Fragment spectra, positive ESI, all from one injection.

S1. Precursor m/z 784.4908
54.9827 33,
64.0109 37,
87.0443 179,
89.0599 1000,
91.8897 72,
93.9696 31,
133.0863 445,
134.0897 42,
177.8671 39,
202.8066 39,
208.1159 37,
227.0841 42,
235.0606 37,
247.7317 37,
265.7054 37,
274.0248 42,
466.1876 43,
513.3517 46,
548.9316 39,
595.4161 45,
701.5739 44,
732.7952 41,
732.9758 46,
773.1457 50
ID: [M+NH4]+ of C34H70O18; best candidate, uncertain: HO-PEG17-OH, OCCOCCOCCOCCOCCOCCOCCOCCOCCOCCOCCOCCOCCOCCOCCOCCOCCO. A better scan would help confirm this. (p = 0.61). RT 3.0 min.
Possible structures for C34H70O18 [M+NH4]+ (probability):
  HO-PEG17-OH, OCCOCCOCCOCCOCCOCCOCCOCCOCCOCCOCCOCCOCCOCCOCCOCCOCCO 61%
  none of these 39%
Peak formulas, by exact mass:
  m/z 133.0863 C6H13O3+
  m/z 89.0599 C4H9O2+
  m/z 87.0443 C4H7O2+

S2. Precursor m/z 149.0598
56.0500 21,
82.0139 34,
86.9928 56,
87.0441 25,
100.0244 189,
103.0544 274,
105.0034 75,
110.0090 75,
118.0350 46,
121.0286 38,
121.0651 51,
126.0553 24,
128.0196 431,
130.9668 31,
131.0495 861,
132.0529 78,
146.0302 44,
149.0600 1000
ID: C9H9O2+; most likely C9H8O2 as [M+H]+. No structure assigned. (p = 0.76). RT 2.9 min.
Peak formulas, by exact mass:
  m/z 149.0600 C9H9O2+ precursor
  m/z 131.0495 C9H7O+ (loss of H2O)
  m/z 121.0651 C8H9O+ (loss of CO)
  m/z 121.0286 C7H5O2+ (loss of C2H4)
  m/z 103.0544 C8H7+ (loss of CH2O2)

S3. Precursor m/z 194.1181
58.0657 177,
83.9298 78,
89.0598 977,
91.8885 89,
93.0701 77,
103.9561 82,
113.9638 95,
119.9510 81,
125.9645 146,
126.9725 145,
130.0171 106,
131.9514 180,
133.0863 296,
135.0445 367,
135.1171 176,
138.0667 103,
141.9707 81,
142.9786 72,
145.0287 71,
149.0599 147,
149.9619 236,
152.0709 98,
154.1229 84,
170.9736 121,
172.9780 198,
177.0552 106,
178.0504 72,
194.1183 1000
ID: Tentative composition C11H16NO2+. A better scan would help confirm this. (p = 0.89). RT 2.8 min.
Peak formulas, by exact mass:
  m/z 194.1183 C11H16NO2+ precursor
  m/z 152.0709 C8H10NO2+ (loss of C3H6)
  m/z 149.0599 C9H9O2+ (loss of C2H7N)
  m/z 135.1171 C10H15+ (loss of CHNO2)
  m/z 135.0445 C8H7O2+ (loss of C3H9N)
  m/z 93.0701 C7H9+
  m/z 58.0657 C3H8N+

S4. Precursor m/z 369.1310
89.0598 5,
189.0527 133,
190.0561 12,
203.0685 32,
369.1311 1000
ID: C19H22NaO6+; most likely C19H22O6 as [M+Na]+. No structure assigned. (p = 0.84). RT 3.0 min.
Possible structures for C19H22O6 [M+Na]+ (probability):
  COc1ccc(C2Oc3c(ccc(OC)c3OC)CC2O)cc1OC 47%
  C=C(C)C(OC(C)=O)C(OCC)c1c(OC)ccc2ccc(=O)oc12 4%
  none of these 49%
Peak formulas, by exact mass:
  m/z 369.1311 C19H22NaO6+ precursor
  m/z 203.0685 C10H12NaO3+
  m/z 189.0527 C9H10NaO3+

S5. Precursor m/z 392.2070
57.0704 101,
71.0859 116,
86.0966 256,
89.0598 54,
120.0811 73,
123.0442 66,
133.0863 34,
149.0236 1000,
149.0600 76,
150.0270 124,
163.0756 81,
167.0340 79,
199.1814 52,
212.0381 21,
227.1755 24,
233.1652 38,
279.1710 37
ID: Tentative composition C21H30NO6+. This spectrum alone may not be enough to confirm it. (p = 0.59). RT 3.0 min.
Peak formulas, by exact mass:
  m/z 167.0340 C8H7O4+
  m/z 163.0756 C10H11O2+
  m/z 149.0600 C9H9O2+
  m/z 149.0236 C8H5O3+
  m/z 123.0442 C7H7O2+
  m/z 71.0859 C5H11+
  m/z 57.0704 C4H9+

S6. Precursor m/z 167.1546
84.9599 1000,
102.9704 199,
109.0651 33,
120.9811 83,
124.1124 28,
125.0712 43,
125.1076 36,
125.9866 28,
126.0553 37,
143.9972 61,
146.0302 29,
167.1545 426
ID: Tentative composition C10H19N2+. This spectrum alone may not be enough to confirm it. Much of the strong signal is not assigned to this ion. RT 2.8 min.

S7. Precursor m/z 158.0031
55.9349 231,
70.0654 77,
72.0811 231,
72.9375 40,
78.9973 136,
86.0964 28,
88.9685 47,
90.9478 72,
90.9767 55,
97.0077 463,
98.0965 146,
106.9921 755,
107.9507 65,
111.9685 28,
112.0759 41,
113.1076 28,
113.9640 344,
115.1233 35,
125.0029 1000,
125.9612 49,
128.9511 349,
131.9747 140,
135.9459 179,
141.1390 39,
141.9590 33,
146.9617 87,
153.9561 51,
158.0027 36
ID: Unknown. RT 3.1 min.

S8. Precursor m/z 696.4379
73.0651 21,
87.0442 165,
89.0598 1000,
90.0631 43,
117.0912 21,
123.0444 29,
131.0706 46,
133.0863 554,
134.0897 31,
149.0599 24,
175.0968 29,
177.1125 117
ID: [M+NH4]+ of C30H62O16, probably HO-PEG15-OH, OCCOCCOCCOCCOCCOCCOCCOCCOCCOCCOCCOCCOCCOCCOCCO. (p = 0.89). RT 2.9 min.
Possible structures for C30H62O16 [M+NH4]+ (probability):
  HO-PEG15-OH, OCCOCCOCCOCCOCCOCCOCCOCCOCCOCCOCCOCCOCCOCCOCCO 89%
  none of these 11%
Peak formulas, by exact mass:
  m/z 177.1125 C8H17O4+ (piece *CCOCCOCCOCCO)
  m/z 133.0863 C6H13O3+ (piece *CCOCCOCCO)
  m/z 131.0706 C6H11O3+
  m/z 89.0598 C4H9O2+ (piece *CCOCCO)
  m/z 87.0442 C4H7O2+

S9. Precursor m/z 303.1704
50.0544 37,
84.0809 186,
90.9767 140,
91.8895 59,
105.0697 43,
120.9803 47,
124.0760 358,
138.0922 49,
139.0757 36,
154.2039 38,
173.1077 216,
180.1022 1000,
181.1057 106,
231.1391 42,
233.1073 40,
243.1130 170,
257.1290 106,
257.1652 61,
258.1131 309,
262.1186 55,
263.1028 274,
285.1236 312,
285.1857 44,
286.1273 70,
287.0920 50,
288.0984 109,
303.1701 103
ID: Ion formula C17H23N2O3+; adduct and structure open. A better scan would help confirm this. (p = 0.96). RT 3.0 min.
Peak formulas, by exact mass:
  m/z 303.1701 C17H23N2O3+ precursor
  m/z 258.1131 C15H16NO3+ (loss of C2H7N)
  m/z 257.1652 C16H21N2O+ (loss of CH2O2)
  m/z 257.1290 C15H17N2O2+ (loss of C2H6O)
  m/z 243.1130 C14H15N2O2+ (loss of C3H8O)
  m/z 231.1391 C15H19O2+ (loss of C2H4N2O)
  m/z 180.1022 C10H14NO2+
  m/z 173.1077 C11H13N2+
  m/z 138.0922 C8H12NO+
  m/z 124.0760 C7H10NO+
  m/z 105.0697 C8H9+
  m/z 84.0809 C5H10N+

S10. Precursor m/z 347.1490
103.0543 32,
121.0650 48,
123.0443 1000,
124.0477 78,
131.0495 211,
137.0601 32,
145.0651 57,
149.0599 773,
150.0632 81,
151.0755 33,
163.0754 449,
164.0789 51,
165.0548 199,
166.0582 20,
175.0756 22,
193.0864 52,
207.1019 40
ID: [M+H]+ of C19H22O6; a weak lead is Hirsutanonol, O=C(CCc1ccc(O)c(O)c1)CC(O)CCc1ccc(O)c(O)c1 or something close to it. (p = 0.51). RT 3.0 min.
Possible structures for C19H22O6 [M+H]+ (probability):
  Hirsutanonol, O=C(CCc1ccc(O)c(O)c1)CC(O)CCc1ccc(O)c(O)c1 23%
  1,7-bis(3,4-dihydroxyphenyl)-6-hydroxyheptan-3-one, O=C(CCc1ccc(O)c(O)c1)CCC(O)Cc1ccc(O)c(O)c1 21%
  none of these 56%
Peak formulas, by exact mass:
  m/z 207.1019 C12H15O3+
  m/z 193.0864 C11H13O3+
  m/z 165.0548 C9H9O3+
  m/z 163.0754 C10H11O2+
  m/z 149.0599 C9H9O2+
  m/z 145.0651 C10H9O+
  m/z 131.0495 C9H7O+
  m/z 123.0443 C7H7O2+
  m/z 121.0650 C8H9O+

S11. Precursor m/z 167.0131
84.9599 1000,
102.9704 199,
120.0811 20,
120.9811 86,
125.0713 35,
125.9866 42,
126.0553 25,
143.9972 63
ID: Reads as inorganic or metal-containing ion. (p = 0.80). RT 3.1 min.

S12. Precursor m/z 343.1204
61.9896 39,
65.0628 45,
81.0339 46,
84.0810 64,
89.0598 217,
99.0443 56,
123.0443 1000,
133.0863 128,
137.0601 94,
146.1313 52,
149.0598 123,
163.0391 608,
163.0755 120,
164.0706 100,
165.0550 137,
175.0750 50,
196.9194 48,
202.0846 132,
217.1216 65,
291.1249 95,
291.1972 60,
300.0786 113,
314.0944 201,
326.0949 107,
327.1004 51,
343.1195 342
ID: Neutral losses: NH3 to 326.0949. By mass alone: 137.0601 C8H9O2+, 133.0863 C6H13O3+, 123.0443 C7H7O2+, 99.0443 C5H7O2+, 89.0598 C4H9O2+, 84.0810 C5H10N+. RT 3.1 min.

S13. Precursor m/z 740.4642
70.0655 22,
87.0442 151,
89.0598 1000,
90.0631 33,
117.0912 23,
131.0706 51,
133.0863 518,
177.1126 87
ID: [M+NH4]+ of C32H66O17, probably HO-PEG16-OH, OCCOCCOCCOCCOCCOCCOCCOCCOCCOCCOCCOCCOCCOCCOCCOCCO. (p = 0.84). RT 2.9 min.
Possible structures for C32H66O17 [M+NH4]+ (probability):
  HO-PEG16-OH, OCCOCCOCCOCCOCCOCCOCCOCCOCCOCCOCCOCCOCCOCCOCCOCCO 84%
  none of these 16%
Peak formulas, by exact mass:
  m/z 177.1126 C8H17O4+ (piece *CCOCCOCCOCCO)
  m/z 133.0863 C6H13O3+ (piece *CCOCCOCCO)
  m/z 131.0706 C6H11O3+
  m/z 89.0598 C4H9O2+ (piece *CCOCCO)
  m/z 87.0442 C4H7O2+

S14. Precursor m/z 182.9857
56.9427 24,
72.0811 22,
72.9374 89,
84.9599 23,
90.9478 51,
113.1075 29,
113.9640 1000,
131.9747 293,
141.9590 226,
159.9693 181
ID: Reads as inorganic or metal-containing ion. (p = 0.80). RT 3.0 min.

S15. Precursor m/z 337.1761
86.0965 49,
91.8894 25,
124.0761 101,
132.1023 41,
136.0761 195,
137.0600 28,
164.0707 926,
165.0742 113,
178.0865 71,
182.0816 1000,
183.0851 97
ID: C17H25N2O5+; most likely C17H24N2O5 as [M+H]+. No structure assigned. A better scan would help confirm this. (p = 0.76). RT 2.9 min.
Peak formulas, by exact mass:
  m/z 182.0816 C9H12NO3+
  m/z 178.0865 C10H12NO2+
  m/z 164.0707 C9H10NO2+
  m/z 136.0761 C8H10NO+
  m/z 132.1023 C6H14NO2+
  m/z 124.0761 C7H10NO+
  m/z 86.0965 C5H12N+

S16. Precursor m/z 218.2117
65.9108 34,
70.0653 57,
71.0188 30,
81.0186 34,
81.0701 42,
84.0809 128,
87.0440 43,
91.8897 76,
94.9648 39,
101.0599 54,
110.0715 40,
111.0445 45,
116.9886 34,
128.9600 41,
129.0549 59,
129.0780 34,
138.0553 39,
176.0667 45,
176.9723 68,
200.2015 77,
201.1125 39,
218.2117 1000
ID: Ion formula C12H28NO2+; adduct and structure open. RT 3.1 min.

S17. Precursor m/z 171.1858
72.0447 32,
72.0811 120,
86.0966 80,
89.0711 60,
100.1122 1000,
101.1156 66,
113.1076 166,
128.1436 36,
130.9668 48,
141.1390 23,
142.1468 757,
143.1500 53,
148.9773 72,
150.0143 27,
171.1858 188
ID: C10H23N2+; most likely C10H22N2 as [M+H]+. No structure assigned. (p = 0.89). RT 3.0 min.
Possible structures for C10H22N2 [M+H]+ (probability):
  N,N,N',N'-tetraethylethene-1,2-diamine, CCN(C=CN(CC)CC)CC 17%
  none of these 83%
Peak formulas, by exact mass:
  m/z 171.1858 C10H23N2+ precursor
  m/z 113.1076 C6H13N2+ (loss of C4H10)
  m/z 100.1122 C6H14N+ (loss of C4H9N)
  m/z 86.0966 C5H12N+ (loss of C5H11N)
  m/z 72.0811 C4H10N+ (loss of C6H13N)

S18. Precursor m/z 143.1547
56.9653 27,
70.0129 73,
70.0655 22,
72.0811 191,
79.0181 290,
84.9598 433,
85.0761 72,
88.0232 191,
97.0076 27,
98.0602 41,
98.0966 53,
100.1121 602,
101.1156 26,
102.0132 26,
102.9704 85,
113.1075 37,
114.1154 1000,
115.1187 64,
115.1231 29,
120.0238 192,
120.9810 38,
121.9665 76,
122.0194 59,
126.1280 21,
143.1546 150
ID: C8H19N2+; most likely C8H18N2 as [M+H]+. No structure assigned. (p = 0.74). RT 2.9 min.
Peak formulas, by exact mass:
  m/z 143.1546 C8H19N2+ precursor
  m/z 100.1121 C6H14N+ (loss of C2H5N)
  m/z 98.0966 C6H12N+ (loss of C2H7N)
  m/z 85.0761 C4H9N2+ (loss of C4H10)
  m/z 72.0811 C4H10N+ (loss of C4H9N)

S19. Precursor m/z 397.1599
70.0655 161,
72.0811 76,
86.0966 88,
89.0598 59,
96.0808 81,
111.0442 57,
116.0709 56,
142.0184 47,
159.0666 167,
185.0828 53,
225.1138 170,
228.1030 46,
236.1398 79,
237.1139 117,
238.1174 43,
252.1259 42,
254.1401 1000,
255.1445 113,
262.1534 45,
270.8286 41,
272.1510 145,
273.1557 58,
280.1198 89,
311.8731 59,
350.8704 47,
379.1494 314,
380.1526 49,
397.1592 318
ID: C17H20F3N6O2+; most likely C17H19F3N6O2 as [M+H]+. No structure assigned. (p = 0.74). RT 2.8 min.
Possible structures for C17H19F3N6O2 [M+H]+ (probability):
  CCC1CN(C(=O)NCC(F)(F)F)CC1(O)c1cnc2cnc3[nH]ccc3n12 (in silico) 11%
  O=C(NCC(F)(F)F)N1CC(CCO)C(c2cnc3cnc4[nH]ccc4n23)C1 (in silico) 5%
  none of these 84%
Peak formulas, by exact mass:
  m/z 397.1592 C17H20F3N6O2+ precursor
  m/z 379.1494 C17H18F3N6O+ (loss of H2O)
  m/z 280.1198 C15H14N5O+
  m/z 272.1510 C14H18N5O+
  m/z 254.1401 C14H16N5+
  m/z 237.1139 C14H13N4+
  m/z 236.1398 C12H18N3O2+
  m/z 228.1030 C14H14NO2+
  m/z 225.1138 C13H13N4+
  m/z 159.0666 C8H7N4+
  m/z 116.0709 C5H10NO2+
  m/z 111.0442 C6H7O2+
  m/z 96.0808 C6H10N+
  m/z 86.0966 C5H12N+
  m/z 72.0811 C4H10N+
  m/z 70.0655 C4H8N+

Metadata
Species: Homo sapiens
MS platform: Q Exactive
Preparation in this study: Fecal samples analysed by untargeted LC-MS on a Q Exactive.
Material: feces
Clinical group: inflammatory bowel disease
Data set: IBD Stool Samples Metabolomics
Keywords: metabolomics, LCMS, Untargeted Metabolomics, Stool
MassIVE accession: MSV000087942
